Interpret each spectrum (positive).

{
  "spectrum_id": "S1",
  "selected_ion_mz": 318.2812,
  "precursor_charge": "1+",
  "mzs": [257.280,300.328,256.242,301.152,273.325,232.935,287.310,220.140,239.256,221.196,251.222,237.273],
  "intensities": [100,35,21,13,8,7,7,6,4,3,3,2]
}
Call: Ion formula probably C21H36NO+. This scan alone may not settle the call. Some main peaks are unassigned, so the spectrum may be mixed. Observed at 193 s.

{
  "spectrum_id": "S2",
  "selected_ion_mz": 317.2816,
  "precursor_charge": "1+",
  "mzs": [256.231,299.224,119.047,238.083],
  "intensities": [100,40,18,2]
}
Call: Ion formula probably C17H37N2O3+. Another ion of the same compound would help confirm this. Some main peaks are unassigned, so the spectrum may be mixed. Observed at 200 s.

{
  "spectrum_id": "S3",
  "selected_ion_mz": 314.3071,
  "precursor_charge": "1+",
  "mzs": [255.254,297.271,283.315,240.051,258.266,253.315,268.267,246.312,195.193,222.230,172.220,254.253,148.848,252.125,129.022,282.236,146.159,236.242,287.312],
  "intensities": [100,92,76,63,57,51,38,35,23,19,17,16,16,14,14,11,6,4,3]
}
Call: Ion formula probably C19H40NO2+. Some main peaks are unassigned, so the spectrum may be mixed. Observed at 201 s.

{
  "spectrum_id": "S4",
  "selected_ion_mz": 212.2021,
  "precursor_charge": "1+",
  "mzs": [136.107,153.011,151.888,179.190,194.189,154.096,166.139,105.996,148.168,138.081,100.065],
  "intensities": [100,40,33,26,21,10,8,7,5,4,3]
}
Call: Ion formula probably C13H26NO+. This scan alone may not settle the call. Some main peaks are unassigned, so the spectrum may be mixed. Observed at 201 s.

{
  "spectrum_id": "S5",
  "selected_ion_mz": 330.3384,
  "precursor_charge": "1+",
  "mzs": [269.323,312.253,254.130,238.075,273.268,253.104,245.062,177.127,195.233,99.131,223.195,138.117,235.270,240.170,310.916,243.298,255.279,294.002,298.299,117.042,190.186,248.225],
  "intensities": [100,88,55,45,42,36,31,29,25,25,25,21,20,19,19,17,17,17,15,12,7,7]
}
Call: Ion formula probably C20H44NO2+. Some main peaks are unassigned, so the spectrum may be mixed. Observed at 202 s.

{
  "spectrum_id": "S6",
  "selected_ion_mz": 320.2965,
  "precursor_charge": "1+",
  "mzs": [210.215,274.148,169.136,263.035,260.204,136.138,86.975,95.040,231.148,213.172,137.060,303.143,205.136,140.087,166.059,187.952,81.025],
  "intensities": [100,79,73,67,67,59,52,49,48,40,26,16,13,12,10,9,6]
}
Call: Ion formula probably C21H38NO+. This scan alone may not settle the call. Some main peaks are unassigned, so the spectrum may be mixed. Observed at 205 s.

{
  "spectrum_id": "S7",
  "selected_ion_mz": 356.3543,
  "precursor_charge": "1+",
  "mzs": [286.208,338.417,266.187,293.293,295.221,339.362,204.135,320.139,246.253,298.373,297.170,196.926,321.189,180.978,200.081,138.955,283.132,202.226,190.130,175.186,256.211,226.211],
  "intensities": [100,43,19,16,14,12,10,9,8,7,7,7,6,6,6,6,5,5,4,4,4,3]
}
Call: Ion formula probably C22H46NO2+. Some main peaks are unassigned, so the spectrum may be mixed. Observed at 206 s.

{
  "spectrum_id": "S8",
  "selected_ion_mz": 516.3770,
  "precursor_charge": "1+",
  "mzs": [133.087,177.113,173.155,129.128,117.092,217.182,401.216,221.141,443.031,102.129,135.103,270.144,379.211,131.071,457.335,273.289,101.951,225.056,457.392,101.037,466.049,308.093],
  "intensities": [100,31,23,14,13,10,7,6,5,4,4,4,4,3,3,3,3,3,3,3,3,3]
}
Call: [M+NH4]+ of C24H50O10; best candidate, uncertain: CCCCCCOCCOCCOCCOCCOCCOCCOCCOCCOCCO. Estimated probability 0.61. Observed at 208 s.
Chance of each structure for C24H50O10 [M+NH4]+: 0.61 CCCCCCOCCOCCOCCOCCOCCOCCOCCOCCOCCO; 0.03 CCC(C)CCOCCOCCOCCOCCOCCOCCOCCOCCOCCO (in silico); 0.36 none of these
Assigned peaks: 117.092: C6H13O2+; 129.128: C8H17O+; 133.087: C6H13O3+; 173.155: C10H21O2+; 177.113: C8H17O4+; 217.182: C12H25O3+

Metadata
Organism: Homo sapiens
MS platform: LTQ Orbitrap Velos
Sample: material: cells; time: 48 h; strain: HEK293T; treatment: viral protein ORF3a plasmid
Data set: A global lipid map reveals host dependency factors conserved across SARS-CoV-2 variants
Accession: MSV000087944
